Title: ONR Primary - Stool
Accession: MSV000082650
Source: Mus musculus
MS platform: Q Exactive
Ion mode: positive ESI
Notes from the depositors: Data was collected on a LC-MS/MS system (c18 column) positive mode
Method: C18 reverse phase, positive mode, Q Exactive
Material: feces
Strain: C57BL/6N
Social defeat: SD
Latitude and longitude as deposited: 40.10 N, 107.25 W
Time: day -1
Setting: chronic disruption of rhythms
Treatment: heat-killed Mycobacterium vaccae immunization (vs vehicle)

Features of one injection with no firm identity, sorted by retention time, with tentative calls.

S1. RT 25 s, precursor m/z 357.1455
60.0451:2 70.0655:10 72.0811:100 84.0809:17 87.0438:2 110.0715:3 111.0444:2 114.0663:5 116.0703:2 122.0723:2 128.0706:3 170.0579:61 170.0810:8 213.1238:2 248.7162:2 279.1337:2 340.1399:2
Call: Fragments with one fitting formula: 84.0809 C5H10N+, 72.0811 C4H10N+, 70.0655 C4H8N+. Often a marker: 84.0809 (lysine or pipecolate immonium); isomers are possible. Ranked ion formulas (unconfirmed): C19H21N2O5+ (score 0.19, explains 85%).

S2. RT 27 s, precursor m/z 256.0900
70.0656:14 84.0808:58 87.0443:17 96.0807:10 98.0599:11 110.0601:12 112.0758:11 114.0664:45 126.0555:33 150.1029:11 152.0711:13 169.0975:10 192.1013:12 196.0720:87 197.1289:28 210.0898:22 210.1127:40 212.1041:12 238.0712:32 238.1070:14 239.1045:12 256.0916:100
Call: Fragments with one fitting formula: 126.0555 C6H8NO2+, 114.0664 C4H8N3O+, 98.0599 C5H8NO+, 87.0443 C4H7O2+, 70.0656 C4H8N+. Often a marker: 70.0656 (proline immonium); isomers are possible.

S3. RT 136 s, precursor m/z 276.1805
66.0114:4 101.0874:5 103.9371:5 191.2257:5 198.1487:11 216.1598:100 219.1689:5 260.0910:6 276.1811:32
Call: Ion formula C13H26NO5+; adduct and structure open. This scan alone may not settle the call.
Annotated peaks: 276.1811: C13H26NO5+ precursor; 216.1598: C11H22NO3+ (loss of C2H4O2); 198.1487: C11H20NO2+ (loss of C2H6O3)

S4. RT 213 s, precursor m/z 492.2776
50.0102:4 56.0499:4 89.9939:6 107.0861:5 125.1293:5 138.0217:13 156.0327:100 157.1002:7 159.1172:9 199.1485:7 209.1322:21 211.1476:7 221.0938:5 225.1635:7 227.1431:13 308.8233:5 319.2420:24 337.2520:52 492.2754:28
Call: Likely formula C27H45NO7S ([M+H-2H2O]+, ion C27H42NO5S+). Likely class: Steroids and steroid derivatives.
Annotated peaks: 492.2754: C27H42NO5S+ precursor; 337.2520: C24H33O+; 319.2420: C24H31+; 227.1431: C16H19O+; 225.1635: C17H21+; 211.1476: C16H19+; 209.1322: C16H17+; 199.1485: C15H19+; 159.1172: C12H15+; 156.0327: C3H10NO4S+; 138.0217: C3H8NO3S+; 107.0861: C8H11+; 56.0499: C3H6N+

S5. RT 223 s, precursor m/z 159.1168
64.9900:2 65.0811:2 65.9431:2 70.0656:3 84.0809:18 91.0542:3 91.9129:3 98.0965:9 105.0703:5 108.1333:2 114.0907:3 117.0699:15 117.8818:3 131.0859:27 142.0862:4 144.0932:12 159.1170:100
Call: Mass differences fit C2H4 to 131.0859, C3H6 to 117.0699, C5H8 to 91.0542. Fragments with one fitting formula: 131.0859 C10H11+, 117.0699 C9H9+, 105.0703 C8H9+, 91.0542 C7H7+.

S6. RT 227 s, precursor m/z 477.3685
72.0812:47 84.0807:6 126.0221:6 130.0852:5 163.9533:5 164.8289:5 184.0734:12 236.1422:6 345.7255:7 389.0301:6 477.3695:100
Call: Likely formula C28H48N2O4 ([M+H]+, ion C28H49N2O4+). Likely class: Steroids and steroid derivatives. This scan alone may not settle the call.
Annotated peaks: 477.3695: C28H49N2O4+ precursor; 184.0734: C9H12O4+•; 84.0807: C5H10N+; 72.0812: C4H10N+
Ranked candidates for C28H48N2O4 [M+H]+: 0.13 CC(CCC(=O)NCCCCN)C1CCC2C3C(=O)C(O)C4CC(O)CCC4(C)C3CCC12C (in silico); 0.04 CC(CCC(=O)NCCCCN)C1CCC2C3C(O)CC4CC(=O)CCC4(C)C3CC(O)C12C (in silico); 0.83 something else

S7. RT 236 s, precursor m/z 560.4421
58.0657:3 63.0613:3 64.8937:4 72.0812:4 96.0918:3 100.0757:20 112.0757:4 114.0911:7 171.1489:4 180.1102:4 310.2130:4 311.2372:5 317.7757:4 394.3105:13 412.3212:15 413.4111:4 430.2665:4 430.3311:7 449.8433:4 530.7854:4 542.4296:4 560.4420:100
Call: Ion formula probably C33H58N3O4+.
Annotated peaks: 560.4420: C33H58N3O4+ precursor; 542.4296: C33H56N3O3+ (loss of H2O); 430.3311: C27H44NO3+; 413.4111: C25H53N2O2+; 412.3212: C27H42NO2+; 311.2372: C22H31O+; 310.2130: C16H28N3O3+; 171.1489: C9H19N2O+; 114.0911: C6H12NO+; 112.0757: C6H10NO+; 100.0757: C5H10NO+; 72.0812: C4H10N+; 58.0657: C3H8N+

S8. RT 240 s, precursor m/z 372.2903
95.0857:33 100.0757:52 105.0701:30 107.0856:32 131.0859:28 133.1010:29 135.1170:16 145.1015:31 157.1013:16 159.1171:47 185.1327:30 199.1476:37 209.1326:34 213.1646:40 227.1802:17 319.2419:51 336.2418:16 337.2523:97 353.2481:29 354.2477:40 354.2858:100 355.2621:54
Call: Ion formula C24H38NO2+; adduct and structure open.
Annotated peaks: 355.2621: C24H35O2+ (loss of NH3); 337.2523: C24H33O+ (loss of H2O + NH3); 319.2419: C24H31+ (loss of 2 H2O + NH3); 227.1802: C17H23+; 213.1646: C16H21+; 199.1476: C15H19+; 185.1327: C14H17+; 159.1171: C12H15+; 157.1013: C12H13+; 145.1015: C11H13+; 135.1170: C10H15+; 133.1010: C10H13+; 131.0859: C10H11+; 107.0856: C8H11+; 105.0701: C8H9+; 100.0757: C5H10NO+; 95.0857: C7H11+

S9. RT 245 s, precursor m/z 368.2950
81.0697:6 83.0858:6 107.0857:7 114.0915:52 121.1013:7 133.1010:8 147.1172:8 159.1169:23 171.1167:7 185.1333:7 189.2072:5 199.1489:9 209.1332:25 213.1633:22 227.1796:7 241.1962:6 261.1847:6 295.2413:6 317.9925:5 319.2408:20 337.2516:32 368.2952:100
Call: Ion formula probably C25H38NO+.
Annotated peaks: 368.2952: C25H38NO+ precursor; 337.2516: C24H33O+ (loss of CH5N); 295.2413: C22H31+ (loss of C3H7NO); 241.1962: C18H25+; 227.1796: C17H23+; 213.1633: C16H21+; 209.1332: C16H17+; 199.1489: C15H19+; 185.1333: C14H17+; 171.1167: C13H15+; 159.1169: C12H15+; 147.1172: C11H15+; 133.1010: C10H13+; 121.1013: C9H13+; 114.0915: C6H12NO+; 107.0857: C8H11+; 83.0858: C6H11+; 81.0697: C6H9+

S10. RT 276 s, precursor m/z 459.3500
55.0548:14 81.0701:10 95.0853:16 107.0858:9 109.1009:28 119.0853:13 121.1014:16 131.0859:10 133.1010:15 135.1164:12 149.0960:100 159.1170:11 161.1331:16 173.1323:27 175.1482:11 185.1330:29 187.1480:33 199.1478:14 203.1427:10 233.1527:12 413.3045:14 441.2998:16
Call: Fragments with one fitting formula: 173.1323 C13H17+, 161.1331 C12H17+, 159.1170 C12H15+, 149.0960 C10H13O+, 135.1164 C10H15+, 133.1010 C10H13+, 131.0859 C10H11+, 121.1014 C9H13+, 119.0853 C9H11+, 109.1009 C8H13+, 107.0858 C8H11+, 95.0853 C7H11+, 81.0701 C6H9+, 55.0548 C4H7+. Ranked ion formulas (unconfirmed): C26H51O4S+ (score 0.37, explains 91%).

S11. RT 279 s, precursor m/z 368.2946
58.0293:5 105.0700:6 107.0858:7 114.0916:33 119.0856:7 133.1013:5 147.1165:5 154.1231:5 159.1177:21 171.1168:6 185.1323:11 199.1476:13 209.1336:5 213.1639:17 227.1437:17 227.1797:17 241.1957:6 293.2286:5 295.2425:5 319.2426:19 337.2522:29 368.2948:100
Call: Ion formula probably C25H38NO+.
Annotated peaks: 368.2948: C25H38NO+ precursor; 337.2522: C24H33O+ (loss of CH5N); 319.2426: C24H31+ (loss of CH7NO); 295.2425: C22H31+ (loss of C3H7NO); 241.1957: C18H25+; 227.1797: C17H23+; 227.1437: C16H19O+; 213.1639: C16H21+; 199.1476: C15H19+; 185.1323: C14H17+; 171.1168: C13H15+; 159.1177: C12H15+; 154.1231: C9H16NO+; 147.1165: C11H15+; 133.1013: C10H13+; 119.0856: C9H11+; 114.0916: C6H12NO+; 107.0858: C8H11+; 105.0700: C8H9+; 58.0293: C2H4NO+

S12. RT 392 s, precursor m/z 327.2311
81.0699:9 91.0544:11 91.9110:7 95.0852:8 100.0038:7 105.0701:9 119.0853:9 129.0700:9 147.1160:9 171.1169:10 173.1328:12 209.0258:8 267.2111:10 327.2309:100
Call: [M+H-H2O]+ of C22H32O3; best candidate, uncertain: Metenolone acetate, CC(=O)OC1CCC2C3CCC4CC(=O)C=C(C)C4(C)C3CCC12C.
Annotated peaks: 327.2309: C22H31O2+ precursor; 267.2111: C20H27+ (loss of C2H4O2); 173.1328: C13H17+; 171.1169: C13H15+; 147.1160: C11H15+; 129.0700: C10H9+; 119.0853: C9H11+; 105.0701: C8H9+; 95.0852: C7H11+; 91.0544: C7H7+; 81.0699: C6H9+
Ranked candidates: 0.63 Metenolone acetate, CC(=O)OC1CCC2C3CCC4CC(=O)C=C(C)C4(C)C3CCC12C as [M+H-H2O]+; 0.04 C#CC1(OC(C)=O)CCC2C3CCC4=CCCCC4C3CCC21C as [M+H]+; 0.33 something else

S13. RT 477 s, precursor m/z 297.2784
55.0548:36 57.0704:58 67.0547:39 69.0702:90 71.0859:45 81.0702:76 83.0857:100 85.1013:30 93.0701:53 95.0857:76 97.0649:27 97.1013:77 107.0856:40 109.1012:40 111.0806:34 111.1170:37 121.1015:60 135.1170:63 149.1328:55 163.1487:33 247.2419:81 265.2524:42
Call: A weak lead: FA 18:1 methyl ester, C19H36O2, [M+H]+.
Annotated peaks: 265.2524: C18H33O+ (loss of CH4O); 247.2419: C18H31+ (loss of CH6O2); 163.1487: C12H19+; 149.1328: C11H17+; 135.1170: C10H15+; 121.1015: C9H13+; 111.1170: C8H15+; 111.0806: C7H11O+; 109.1012: C8H13+; 107.0856: C8H11+; 97.1013: C7H13+; 97.0649: C6H9O+; 95.0857: C7H11+; 93.0701: C7H9+; 85.1013: C6H13+; 83.0857: C6H11+; 81.0702: C6H9+; 71.0859: C5H11+; 69.0702: C5H9+; 67.0547: C5H7+; 57.0704: C4H9+; 55.0548: C4H7+

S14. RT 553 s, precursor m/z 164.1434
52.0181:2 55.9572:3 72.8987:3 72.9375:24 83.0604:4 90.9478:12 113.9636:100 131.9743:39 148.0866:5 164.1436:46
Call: Reads as inorganic or metal-containing ion.

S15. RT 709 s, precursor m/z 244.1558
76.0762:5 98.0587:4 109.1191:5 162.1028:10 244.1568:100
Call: Ion formula probably C13H18N5+. Another ion of the same compound would help confirm this.
Annotated peaks: 244.1568: C13H18N5+ precursor; 162.1028: C9H12N3+ (loss of C4H6N2)

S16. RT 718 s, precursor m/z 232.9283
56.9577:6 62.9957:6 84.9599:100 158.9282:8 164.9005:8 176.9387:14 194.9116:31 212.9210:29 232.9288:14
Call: Reads as inorganic or metal-containing ion.

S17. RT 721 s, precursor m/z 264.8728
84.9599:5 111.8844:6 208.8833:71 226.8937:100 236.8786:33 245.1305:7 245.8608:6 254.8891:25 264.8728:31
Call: Reads as inorganic or metal-containing ion.
